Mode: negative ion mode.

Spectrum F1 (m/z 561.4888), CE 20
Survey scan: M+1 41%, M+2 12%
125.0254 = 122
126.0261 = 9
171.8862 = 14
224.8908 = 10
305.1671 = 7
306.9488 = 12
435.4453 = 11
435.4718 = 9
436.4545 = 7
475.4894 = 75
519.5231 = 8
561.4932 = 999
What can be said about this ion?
Precursor loses C3H2O3 to 475.4894. Elutes at 5.7 min.

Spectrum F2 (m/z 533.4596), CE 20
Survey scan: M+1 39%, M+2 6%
125.0237 = 231 <C6H5O3->
126.0228 = 21
224.7675 = 14
241.2580 = 20
255.1628 = 18
261.8350 = 15
321.3561 = 12
419.7505 = 15
449.7383 = 18
459.2013 = 18
483.1106 = 12
491.4626 = 45
533.4585 = 999 <C34H61O4- (precursor)>
Which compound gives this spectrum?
Likely formula C34H62O4 ([M-H]-, ion C34H61O4-). A better scan would help confirm this. Confidence 0.84. Elutes at 5.2 min.

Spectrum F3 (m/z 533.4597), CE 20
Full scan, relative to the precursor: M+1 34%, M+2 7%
125.0246 = 212 <C6H5O3->
126.0267 = 32
148.0459 = 7
190.1553 = 8
274.8289 = 11
401.8844 = 7
405.3751 = 7
407.4218 = 37
429.9295 = 7
447.4659 = 26
448.4568 = 19
449.4775 = 8
489.4697 = 19 <C33H61O2->
490.4952 = 9
491.4463 = 112 <C32H59O3->
492.4518 = 9
533.4575 = 999 <C34H61O4- (precursor)>
Annotation?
Likely formula C34H62O4 ([M-H]-, ion C34H61O4-). Confidence 0.83. Elutes at 5.2 min.

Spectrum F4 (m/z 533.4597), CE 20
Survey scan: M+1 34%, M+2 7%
125.0236 = 213 <C6H5O3->
126.0238 = 17
127.0257 = 8
127.0334 = 11
134.8906 = 8
183.8813 = 8
195.8181 = 8
337.9101 = 9
407.4241 = 27 <C28H55O->
447.4193 = 13 <C30H55O2->
448.4440 = 18
448.4751 = 11
489.4651 = 9 <C33H61O2->
489.4966 = 22
491.4428 = 19 <C32H59O3->
533.4571 = 999 <C34H61O4- (precursor)>
What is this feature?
Likely formula C34H62O4 ([M-H]-, ion C34H61O4-). A better scan would help confirm this. Confidence 0.84. Elutes at 5.2 min.

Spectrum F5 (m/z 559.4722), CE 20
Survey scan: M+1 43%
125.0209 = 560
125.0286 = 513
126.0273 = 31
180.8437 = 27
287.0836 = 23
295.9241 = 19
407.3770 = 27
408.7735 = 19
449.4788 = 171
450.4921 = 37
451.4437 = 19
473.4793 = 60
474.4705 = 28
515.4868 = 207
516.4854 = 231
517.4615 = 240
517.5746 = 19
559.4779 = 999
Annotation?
The ion is C36H63O4-. A better scan would help confirm this. Much of the strong signal is not assigned to this ion. Elutes at 5.6 min.

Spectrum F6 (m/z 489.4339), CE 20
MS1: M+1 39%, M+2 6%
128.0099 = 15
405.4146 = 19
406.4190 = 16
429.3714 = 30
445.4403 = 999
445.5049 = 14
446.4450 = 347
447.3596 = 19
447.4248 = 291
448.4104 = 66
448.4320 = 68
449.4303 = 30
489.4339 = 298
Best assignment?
Precursor loses C2H2O to 447.4248, CO2 to 445.4403. Elutes at 5.5 min.

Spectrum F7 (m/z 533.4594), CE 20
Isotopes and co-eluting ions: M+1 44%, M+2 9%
125.0236 = 241 <C6H5O3->
126.0161 = 8
202.9326 = 12
203.9236 = 7
348.2183 = 7
407.4440 = 15
422.4399 = 15
446.4521 = 8
447.4453 = 37
447.4739 = 30
473.4499 = 25
488.4554 = 18
489.4667 = 14 <C33H61O2->
491.4454 = 9
492.4421 = 8
492.4689 = 11
508.8624 = 12
533.4598 = 999 <C34H61O4- (precursor)>
Best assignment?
Likely formula C34H62O4 ([M-H]-, ion C34H61O4-). A better scan would help confirm this. Confidence 0.84. Elutes at 5.2 min.

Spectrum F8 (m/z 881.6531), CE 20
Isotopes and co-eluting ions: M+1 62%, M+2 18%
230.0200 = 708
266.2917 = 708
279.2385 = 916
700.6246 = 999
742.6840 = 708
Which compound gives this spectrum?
Ion formula probably C54H89O9-. Elutes at 5.7 min.

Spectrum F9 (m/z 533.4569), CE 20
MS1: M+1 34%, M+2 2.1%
125.0257 = 226 <C6H5O3->
127.0288 = 12
176.8321 = 18
197.8533 = 14
447.4610 = 49 <C31H59O->
466.3566 = 20
488.4812 = 46
491.4417 = 15
491.4592 = 37
533.4582 = 999 <C34H61O4- (precursor)>
Which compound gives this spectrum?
Likely formula C34H62O4 ([M-H]-, ion C34H61O4-). A better scan would help confirm this. Confidence 0.84. Elutes at 5.1 min.

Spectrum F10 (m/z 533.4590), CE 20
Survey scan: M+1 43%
112.9143 = 19
125.0244 = 205 <C6H5O3->
126.0299 = 20
156.0755 = 7
209.9648 = 8
406.3914 = 8
421.4062 = 7
436.4590 = 15
444.1391 = 49
447.4387 = 8
447.4738 = 15
491.4325 = 28
491.4669 = 16
492.4600 = 18
503.5149 = 12
533.4619 = 999 <C34H61O4- (precursor)>
What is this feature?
Likely formula C34H62O4 ([M-H]-, ion C34H61O4-). A better scan would help confirm this. Confidence 0.84. Elutes at 5.2 min.

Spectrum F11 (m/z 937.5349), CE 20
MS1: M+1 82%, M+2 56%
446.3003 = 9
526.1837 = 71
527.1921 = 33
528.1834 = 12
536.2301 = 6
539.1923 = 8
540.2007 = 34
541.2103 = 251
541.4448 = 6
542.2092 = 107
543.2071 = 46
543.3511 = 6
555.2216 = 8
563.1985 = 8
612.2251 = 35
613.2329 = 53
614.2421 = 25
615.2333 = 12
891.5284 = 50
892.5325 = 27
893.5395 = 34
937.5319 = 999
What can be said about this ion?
Precursor loses CO2 to 893.5395, CH2O2 to 891.5284. Elutes at 5.6 min.

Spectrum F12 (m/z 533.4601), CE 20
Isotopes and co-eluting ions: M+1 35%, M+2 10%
125.0234 = 160 <C6H5O3->
127.9288 = 11
200.8886 = 11
364.4493 = 15
389.3831 = 13
421.4490 = 13
447.4434 = 11
457.8149 = 22
476.2157 = 55
481.1404 = 11
490.4710 = 10
491.4312 = 40
491.4487 = 86 <C32H59O3->
492.4594 = 22
492.8700 = 10
533.4555 = 999 <C34H61O4- (precursor)>
Identity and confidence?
Likely formula C34H62O4 ([M-H]-, ion C34H61O4-). A better scan would help confirm this. Confidence 0.84. Elutes at 5.1 min.

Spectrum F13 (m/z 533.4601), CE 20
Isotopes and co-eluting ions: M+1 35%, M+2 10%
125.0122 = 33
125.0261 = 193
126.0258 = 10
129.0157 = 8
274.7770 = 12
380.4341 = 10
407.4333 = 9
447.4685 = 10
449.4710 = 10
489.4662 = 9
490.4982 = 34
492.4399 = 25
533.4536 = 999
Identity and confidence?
Ion formula probably C34H61O4-. A better scan would help confirm this. Elutes at 5.1 min.

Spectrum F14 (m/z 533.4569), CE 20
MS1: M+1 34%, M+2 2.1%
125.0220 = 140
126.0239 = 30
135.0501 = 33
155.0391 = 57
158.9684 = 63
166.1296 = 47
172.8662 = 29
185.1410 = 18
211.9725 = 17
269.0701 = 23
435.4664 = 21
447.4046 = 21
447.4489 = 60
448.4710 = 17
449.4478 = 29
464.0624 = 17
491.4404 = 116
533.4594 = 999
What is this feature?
Ion formula probably C34H61O4-. A better scan would help confirm this. Elutes at 5.1 min.

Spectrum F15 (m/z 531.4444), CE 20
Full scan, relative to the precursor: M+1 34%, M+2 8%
125.0257 = 861 <C6H5O3->
126.0288 = 47
136.0610 = 25
196.0273 = 21
224.9588 = 189
421.4478 = 94
422.4505 = 33
445.4382 = 45 <C31H57O->
445.4775 = 69
446.4424 = 24
447.4095 = 21
463.4539 = 24
469.4444 = 22
483.7781 = 21
487.4536 = 249 <C33H59O2->
488.4524 = 71
489.4099 = 34
489.4623 = 63
490.4247 = 133
499.0959 = 25
527.1203 = 21
531.4458 = 999 <C34H59O4- (precursor)>
What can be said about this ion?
Likely formula C34H60O4 ([M-H]-, ion C34H59O4-). A better scan would help confirm this. Confidence 0.85. Elutes at 5.1 min.
Ranked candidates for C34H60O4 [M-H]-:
- 11% CCCCCCCCCCCCCCCCCCCCCCCCCCCC(=O)c1c(O)cc(O)cc1O (in silico)
- 6% CCCCCCCCCCCCCCCCCCCCCCCCCCCC(=O)Oc1cc(O)cc(O)c1 (in silico)
- 83% other

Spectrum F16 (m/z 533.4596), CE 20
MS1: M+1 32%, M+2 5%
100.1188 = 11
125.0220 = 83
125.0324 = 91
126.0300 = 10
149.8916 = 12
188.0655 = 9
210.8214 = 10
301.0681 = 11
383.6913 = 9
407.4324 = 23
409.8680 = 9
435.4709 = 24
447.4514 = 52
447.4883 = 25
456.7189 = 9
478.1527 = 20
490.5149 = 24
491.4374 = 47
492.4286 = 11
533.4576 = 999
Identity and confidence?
Ion formula probably C34H61O4-. A better scan would help confirm this. Elutes at 5.2 min.

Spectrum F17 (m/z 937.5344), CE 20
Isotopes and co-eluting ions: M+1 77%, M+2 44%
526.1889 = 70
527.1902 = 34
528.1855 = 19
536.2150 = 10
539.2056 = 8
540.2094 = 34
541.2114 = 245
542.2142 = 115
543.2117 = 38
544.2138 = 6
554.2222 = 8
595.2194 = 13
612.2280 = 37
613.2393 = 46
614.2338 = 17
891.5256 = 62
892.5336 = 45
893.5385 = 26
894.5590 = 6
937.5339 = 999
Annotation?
Precursor loses CO2 to 893.5385, CH2O2 to 891.5256. Elutes at 5.6 min.

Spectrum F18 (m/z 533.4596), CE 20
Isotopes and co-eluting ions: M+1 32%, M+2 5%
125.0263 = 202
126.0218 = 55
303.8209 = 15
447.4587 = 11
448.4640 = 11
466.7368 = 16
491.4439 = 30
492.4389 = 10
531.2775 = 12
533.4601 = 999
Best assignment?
Ion formula probably C34H61O4-. A better scan would help confirm this. Elutes at 5.2 min.

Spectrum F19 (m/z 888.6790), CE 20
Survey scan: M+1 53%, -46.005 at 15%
101.0244 = 47 <C4H5O3->
113.0224 = 67
119.0350 = 17
161.0505 = 16
179.0601 = 59
337.3689 = 19
383.3389 = 47
403.4656 = 21
425.3829 = 14
438.4032 = 206
439.3951 = 110 <C31H51O->
439.4240 = 39
662.5947 = 21
663.6048 = 15
680.6147 = 17
681.6360 = 20
842.5842 = 59
842.6686 = 999 <C48H92NO10->
843.6703 = 425
844.6733 = 117
845.4201 = 21
849.4766 = 45
Annotation?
The ion is C49H94NO12-. Class: Sphingolipids. A better scan would help confirm this. Confidence 0.98. Elutes at 5.3 min.

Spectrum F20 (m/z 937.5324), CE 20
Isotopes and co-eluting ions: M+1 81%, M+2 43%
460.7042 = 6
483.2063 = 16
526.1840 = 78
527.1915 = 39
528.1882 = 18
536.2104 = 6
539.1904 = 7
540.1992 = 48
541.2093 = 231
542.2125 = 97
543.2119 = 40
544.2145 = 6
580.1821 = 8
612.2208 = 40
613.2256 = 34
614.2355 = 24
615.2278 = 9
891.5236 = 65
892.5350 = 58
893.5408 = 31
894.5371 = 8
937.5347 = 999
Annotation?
Precursor loses CO2 to 893.5408, CH2O2 to 891.5236. Elutes at 5.2 min.

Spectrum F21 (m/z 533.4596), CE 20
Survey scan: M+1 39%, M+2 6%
99.8754 = 13
115.8620 = 14
125.0159 = 21
125.0257 = 95 <C6H5O3->
176.8430 = 14
211.9843 = 10
216.0429 = 12
247.8157 = 17
323.8581 = 20
425.7812 = 14
435.4564 = 12 <C30H59O->
490.4816 = 12
491.4500 = 81 <C32H59O3->
533.4590 = 999 <C34H61O4- (precursor)>
Which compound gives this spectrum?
Likely formula C34H62O4 ([M-H]-, ion C34H61O4-). A better scan would help confirm this. Confidence 0.84. Elutes at 5.2 min.

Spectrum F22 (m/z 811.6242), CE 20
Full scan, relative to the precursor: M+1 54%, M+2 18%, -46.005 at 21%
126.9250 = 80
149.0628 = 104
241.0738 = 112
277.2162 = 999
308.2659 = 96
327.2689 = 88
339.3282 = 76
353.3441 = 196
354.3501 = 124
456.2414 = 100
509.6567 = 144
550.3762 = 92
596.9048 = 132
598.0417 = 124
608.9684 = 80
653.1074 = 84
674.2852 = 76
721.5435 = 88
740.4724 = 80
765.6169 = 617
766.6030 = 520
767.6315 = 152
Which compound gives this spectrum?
Precursor loses CO2 to 767.6315, CH3NO to 766.6030, CH2O2 to 765.6169. Elutes at 5.5 min.

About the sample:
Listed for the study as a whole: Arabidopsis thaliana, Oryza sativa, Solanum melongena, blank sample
MS platform: Waters XEVO-G2QTOF
Project: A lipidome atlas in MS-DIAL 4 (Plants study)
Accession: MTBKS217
